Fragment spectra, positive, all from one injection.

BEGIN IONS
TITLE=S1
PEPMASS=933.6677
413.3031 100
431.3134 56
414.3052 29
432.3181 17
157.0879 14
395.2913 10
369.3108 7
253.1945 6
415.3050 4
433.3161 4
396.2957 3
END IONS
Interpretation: Ion formula probably C54H93O12+. This ion alone may not settle the call. Retention time: 302 s.

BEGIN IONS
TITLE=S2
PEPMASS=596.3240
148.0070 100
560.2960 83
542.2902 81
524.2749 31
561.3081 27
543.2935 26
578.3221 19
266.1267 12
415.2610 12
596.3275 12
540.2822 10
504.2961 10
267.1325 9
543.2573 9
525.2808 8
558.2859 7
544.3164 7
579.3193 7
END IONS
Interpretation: [M+Na]+ of C29H51NO8S; probably CC(CCC(O)C(C)C(=O)NCCS(=O)(=O)O)C1CCC2C3C(O)CC4CC(O)CCC4(C)C3CC(O)C12C or a near isomer. Retention time: 277 s.
Peaks: 148.0070: C4H6NO3S+; 266.1267: C10H20NO7+; 596.3275: C29H51NNaO8S+ (precursor)
Possible structures for C29H51NO8S [M+Na]+ (probability): CC(CCC(O)C(C)C(=O)NCCS(=O)(=O)O)C1CCC2C3C(O)CC4CC(O)CCC4(C)C3CC(O)C12C (0.21); not listed (0.79)

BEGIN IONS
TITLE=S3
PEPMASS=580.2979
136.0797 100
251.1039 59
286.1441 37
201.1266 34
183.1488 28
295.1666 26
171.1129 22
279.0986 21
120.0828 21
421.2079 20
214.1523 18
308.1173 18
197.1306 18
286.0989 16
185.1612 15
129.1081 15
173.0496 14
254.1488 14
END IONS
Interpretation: Ion formula probably C27H42N5O9+. A better scan would help confirm this. Retention time: 191 s.
Peaks: 171.1129: C8H15N2O2+; 197.1306: C10H17N2O2+; 201.1266: C12H15N3+•; 251.1039: C12H15N2O4+; 279.0986: C13H15N2O5+; 286.1441: C17H20NO3+; 295.1666: C15H23N2O4+

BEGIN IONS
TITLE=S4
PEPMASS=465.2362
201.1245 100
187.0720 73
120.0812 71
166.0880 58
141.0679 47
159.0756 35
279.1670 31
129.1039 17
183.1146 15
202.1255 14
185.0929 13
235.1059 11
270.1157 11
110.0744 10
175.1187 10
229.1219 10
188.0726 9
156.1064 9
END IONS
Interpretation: By mass alone: 129.1039 C6H13N2O+, 120.0812 C8H10N+. Retention time: 191 s.

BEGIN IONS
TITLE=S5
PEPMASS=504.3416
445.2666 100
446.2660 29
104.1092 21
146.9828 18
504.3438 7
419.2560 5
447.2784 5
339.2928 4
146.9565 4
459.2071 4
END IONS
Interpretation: Composition C24H52NNaO6P+; not identified further. A better scan would help confirm this. Retention time: 362 s.

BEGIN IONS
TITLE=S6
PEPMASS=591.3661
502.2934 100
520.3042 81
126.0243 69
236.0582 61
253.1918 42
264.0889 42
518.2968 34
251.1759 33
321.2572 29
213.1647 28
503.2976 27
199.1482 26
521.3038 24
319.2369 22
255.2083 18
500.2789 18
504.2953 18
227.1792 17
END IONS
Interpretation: Ion formula probably C29H55N2O8S+. Likely class: Steroids and steroid derivatives. A better scan would help confirm this. Retention time: 240 s.
Peaks: 126.0243: C5H6N2S+•; 199.1482: C15H19+; 213.1647: C16H21+; 227.1792: C17H23+; 251.1759: C14H23N2O2+; 253.1918: C14H25N2O2+; 255.2083: C14H27N2O2+; 264.0889: C13H14NO5+; 518.2968: C26H46O8S+•

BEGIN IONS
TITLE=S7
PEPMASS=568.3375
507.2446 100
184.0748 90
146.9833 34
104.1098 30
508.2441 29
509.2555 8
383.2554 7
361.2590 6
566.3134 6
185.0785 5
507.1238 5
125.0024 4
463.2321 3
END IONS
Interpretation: Composition C30H51NO7P+; not identified further. A better scan would help confirm this. Much of the strong signal is not assigned to this ion. Retention time: 344 s.

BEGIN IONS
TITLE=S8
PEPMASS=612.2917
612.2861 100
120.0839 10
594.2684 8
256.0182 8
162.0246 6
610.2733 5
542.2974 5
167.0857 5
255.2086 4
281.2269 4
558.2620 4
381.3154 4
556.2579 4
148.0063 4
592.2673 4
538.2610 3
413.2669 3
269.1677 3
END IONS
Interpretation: Losses from the precursor: 3 H2O to 558.2620. Retention time: 276 s.

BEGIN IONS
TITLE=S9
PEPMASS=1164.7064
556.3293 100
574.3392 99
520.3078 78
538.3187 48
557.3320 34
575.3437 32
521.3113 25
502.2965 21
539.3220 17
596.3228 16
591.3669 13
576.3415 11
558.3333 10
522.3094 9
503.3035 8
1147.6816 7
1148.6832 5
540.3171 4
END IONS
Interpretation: Ion formula probably C58H106N3O16S2+. This ion alone may not settle the call. Much of the strong signal is not assigned to this ion. Retention time: 258 s.

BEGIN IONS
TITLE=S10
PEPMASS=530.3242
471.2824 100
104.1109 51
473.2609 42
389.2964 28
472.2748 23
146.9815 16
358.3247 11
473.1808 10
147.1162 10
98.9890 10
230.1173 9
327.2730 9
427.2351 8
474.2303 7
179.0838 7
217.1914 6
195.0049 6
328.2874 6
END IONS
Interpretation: Composition C27H49NO7P+; not identified further. A better scan would help confirm this. Retention time: 368 s.

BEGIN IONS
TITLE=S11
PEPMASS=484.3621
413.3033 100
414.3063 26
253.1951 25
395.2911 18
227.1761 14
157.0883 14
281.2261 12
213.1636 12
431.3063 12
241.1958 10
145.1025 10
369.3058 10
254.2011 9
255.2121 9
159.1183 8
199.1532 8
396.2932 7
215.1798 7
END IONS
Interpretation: Likely formula C27H46O6 ([M+NH4]+, ion C27H50NO6+). Retention time: 302 s.

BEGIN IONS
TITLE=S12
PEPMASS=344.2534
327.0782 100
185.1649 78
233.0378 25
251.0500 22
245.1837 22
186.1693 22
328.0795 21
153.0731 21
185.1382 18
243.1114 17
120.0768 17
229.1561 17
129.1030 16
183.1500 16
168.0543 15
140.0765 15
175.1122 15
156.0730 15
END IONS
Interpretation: Ion formula probably C17H34N3O4+. A better scan would help confirm this. Much of the strong signal is not assigned to this ion. Retention time: 182 s.

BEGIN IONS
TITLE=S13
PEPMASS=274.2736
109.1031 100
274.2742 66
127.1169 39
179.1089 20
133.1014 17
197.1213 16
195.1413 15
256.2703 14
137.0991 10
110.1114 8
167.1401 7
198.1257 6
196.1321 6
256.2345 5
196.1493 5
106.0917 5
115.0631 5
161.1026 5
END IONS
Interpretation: Ion formula probably C16H36NO2+. Much of the strong signal is not assigned to this ion. Retention time: 286 s.

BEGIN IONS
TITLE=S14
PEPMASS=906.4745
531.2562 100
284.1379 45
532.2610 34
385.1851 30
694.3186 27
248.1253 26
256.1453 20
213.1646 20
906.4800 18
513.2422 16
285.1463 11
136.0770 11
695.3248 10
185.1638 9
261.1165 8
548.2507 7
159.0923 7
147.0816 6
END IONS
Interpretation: By mass alone: 159.0923 C10H11N2+, 136.0770 C8H10NO+. Retention time: 206 s.

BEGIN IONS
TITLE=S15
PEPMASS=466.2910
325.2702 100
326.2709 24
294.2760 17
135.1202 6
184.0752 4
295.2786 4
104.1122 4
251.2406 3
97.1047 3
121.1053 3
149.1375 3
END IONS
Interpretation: Composition C22H45NO7P+; not identified further. A better scan would help confirm this. Retention time: 348 s.

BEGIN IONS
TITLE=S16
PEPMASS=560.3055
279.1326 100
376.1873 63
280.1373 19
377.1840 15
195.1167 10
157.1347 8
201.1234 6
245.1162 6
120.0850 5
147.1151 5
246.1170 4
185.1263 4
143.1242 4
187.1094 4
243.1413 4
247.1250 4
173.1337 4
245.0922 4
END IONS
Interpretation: Ion formula probably C27H46NO11+. This ion alone may not settle the call. Retention time: 173 s.
Peaks: 195.1167: C15H15+; 377.1840: C17H29O9+

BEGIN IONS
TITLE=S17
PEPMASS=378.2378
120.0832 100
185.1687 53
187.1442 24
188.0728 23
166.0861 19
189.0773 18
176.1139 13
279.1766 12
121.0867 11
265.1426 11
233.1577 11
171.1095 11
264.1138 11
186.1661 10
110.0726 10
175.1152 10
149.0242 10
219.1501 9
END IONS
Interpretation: Composition C20H32N3O4+; not identified further. Much of the strong signal is not assigned to this ion. Retention time: 193 s.

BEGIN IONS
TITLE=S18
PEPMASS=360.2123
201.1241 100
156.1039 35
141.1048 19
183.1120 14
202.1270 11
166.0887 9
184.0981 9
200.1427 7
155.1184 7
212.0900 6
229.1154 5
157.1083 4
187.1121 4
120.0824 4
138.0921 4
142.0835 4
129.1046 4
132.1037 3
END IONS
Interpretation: Likely formula C16H29N3O6 ([M+H]+, ion C16H30N3O6+). Retention time: 171 s.
Peaks: 120.0824: C8H10N+; 138.0921: C8H12NO+; 155.1184: C8H15N2O+; 184.0981: C9H14NO3+; 187.1121: C13H15O+; 201.1241: C9H17N2O3+; 212.0900: C5H14N3O6+

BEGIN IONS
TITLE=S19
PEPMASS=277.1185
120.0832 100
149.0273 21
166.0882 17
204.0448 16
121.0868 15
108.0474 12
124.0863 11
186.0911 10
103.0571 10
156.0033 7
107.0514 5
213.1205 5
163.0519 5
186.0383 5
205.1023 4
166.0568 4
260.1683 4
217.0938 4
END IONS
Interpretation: Ion formula probably C14H17N2O4+. Much of the strong signal is not assigned to this ion. Retention time: 166 s.

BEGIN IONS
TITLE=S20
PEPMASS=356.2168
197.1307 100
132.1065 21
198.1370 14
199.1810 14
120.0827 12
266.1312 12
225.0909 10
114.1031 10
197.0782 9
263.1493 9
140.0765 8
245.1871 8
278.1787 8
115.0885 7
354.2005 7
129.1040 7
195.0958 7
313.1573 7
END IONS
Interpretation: Ion formula probably C17H30N3O5+. Retention time: 210 s.
Peaks: 114.1031: C5H12N3+; 129.1040: C6H13N2O+; 197.1307: C10H17N2O2+; 199.1810: C11H23N2O+; 245.1871: C12H25N2O3+
Possible structures for C17H31N3O6 [M+H-H2O]+ (probability): Glu-Leu-Leu, CC(C)CC(NC(=O)C(CC(C)C)NC(=O)C(N)CCC(=O)O)C(=O)O (0.07); CC(C)CC(NC(=O)C(CC(C)C)NC(=O)CCC(N)C(=O)O)C(=O)O (0.03); not listed (0.90)

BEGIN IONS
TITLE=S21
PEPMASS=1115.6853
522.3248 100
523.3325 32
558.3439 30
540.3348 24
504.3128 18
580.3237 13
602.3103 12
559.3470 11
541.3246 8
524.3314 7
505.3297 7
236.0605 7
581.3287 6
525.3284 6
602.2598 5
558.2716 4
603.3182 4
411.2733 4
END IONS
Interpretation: Composition C58H103N2O14S2+; not identified further. This ion alone may not settle the call. Much of the strong signal is not assigned to this ion. Retention time: 296 s.

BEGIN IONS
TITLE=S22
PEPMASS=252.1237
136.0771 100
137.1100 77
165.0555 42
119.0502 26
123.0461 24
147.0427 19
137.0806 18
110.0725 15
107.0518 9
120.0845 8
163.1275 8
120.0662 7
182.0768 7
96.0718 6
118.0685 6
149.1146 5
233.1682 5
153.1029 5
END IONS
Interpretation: Likely formula C13H17NO4 ([M+H]+, ion C13H18NO4+). Retention time: 169 s.
Peaks: 119.0502: C8H7O+; 120.0662: C4H10NO3+; 136.0771: C8H10NO+; 165.0555: C9H9O3+
Possible structures for C13H17NO4 [M+H]+ (probability): Tyr-C4:0, CCCC(=O)NC(Cc1ccc(O)cc1)C(=O)O (0.24); CC(C)C(=O)NC(Cc1ccc(O)cc1)C(=O)O (0.06); CCOC(=O)C(Cc1ccc(O)cc1)NC(C)=O (0.03); not listed (0.67)

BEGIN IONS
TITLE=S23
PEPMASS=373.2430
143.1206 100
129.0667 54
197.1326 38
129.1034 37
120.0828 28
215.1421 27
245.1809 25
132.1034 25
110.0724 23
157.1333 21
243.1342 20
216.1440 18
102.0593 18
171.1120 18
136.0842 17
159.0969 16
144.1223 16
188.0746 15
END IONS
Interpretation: By mass alone: 132.1034 C6H14NO2+, 129.1034 C6H13N2O+. Retention time: 179 s.

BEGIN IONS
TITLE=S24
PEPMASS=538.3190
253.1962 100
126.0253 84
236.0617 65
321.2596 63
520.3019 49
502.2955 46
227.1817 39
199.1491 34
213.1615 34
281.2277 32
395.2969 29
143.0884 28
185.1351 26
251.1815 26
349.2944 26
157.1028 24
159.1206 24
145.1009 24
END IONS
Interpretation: Tentatively CC(CCC(O)C(C)C(=O)NCCS(=O)(=O)O)C1CCC2C3C(O)CC4CC(O)CCC4(C)C3CC(O)C12C or a related isomer (C29H51NO8S, [M+H-2H2O]+). Likely class: Steroids and steroid derivatives. Retention time: 260 s.
Peaks: 143.0884: C8H15S+; 145.1009: C11H13+; 157.1028: C12H13+; 159.1206: C9H19S+; 199.1491: C15H19+; 227.1817: C17H23+; 251.1815: C19H23+; 253.1962: C19H25+; 281.2277: C21H29+; 321.2596: C24H33+

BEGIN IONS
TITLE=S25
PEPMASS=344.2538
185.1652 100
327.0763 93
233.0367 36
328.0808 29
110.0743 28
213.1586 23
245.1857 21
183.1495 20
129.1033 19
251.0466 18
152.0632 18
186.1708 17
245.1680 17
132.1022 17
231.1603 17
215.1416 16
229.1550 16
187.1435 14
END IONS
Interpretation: Ion formula probably C17H34N3O4+. A better scan would help confirm this. Retention time: 183 s.
Peaks: 129.1033: C6H13N2O+; 132.1022: C6H14NO2+; 152.0632: C12H8+•; 183.1495: C10H19N2O+; 185.1652: C10H21N2O+; 215.1416: C10H19N2O3+; 229.1550: C11H21N2O3+; 231.1603: C12H23O4+; 245.1857: C12H25N2O3+
Possible structures for C17H33N3O4 [M+H]+ (probability): Leu-Val-Ile, CCC(C)C(NC(=O)C(NC(=O)C(N)CC(C)C)C(C)C)C(=O)O (0.11); Ile-Val-Ile, CCC(C)C(N)C(=O)NC(C(=O)NC(C(=O)O)C(C)CC)C(C)C (0.08); Ile-Val-Leu, CCC(C)C(N)C(=O)NC(C(=O)NC(CC(C)C)C(=O)O)C(C)C (0.06); Leu-Val-Leu, CC(C)CC(N)C(=O)NC(C(=O)NC(CC(C)C)C(=O)O)C(C)C (0.05); Val-Ile-Ile, CCC(C)C(NC(=O)C(NC(=O)C(N)C(C)C)C(C)CC)C(=O)O (0.04); not listed (0.66)

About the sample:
Source given for the study: animalia
Mass spectrometer: maXis
Preparation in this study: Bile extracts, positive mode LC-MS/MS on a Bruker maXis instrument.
Method: positive mode LC-MS/MS, maXis
Material: bile
Data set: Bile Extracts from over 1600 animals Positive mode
Tags: Bile Acids, Animals, Bile Salts
Repository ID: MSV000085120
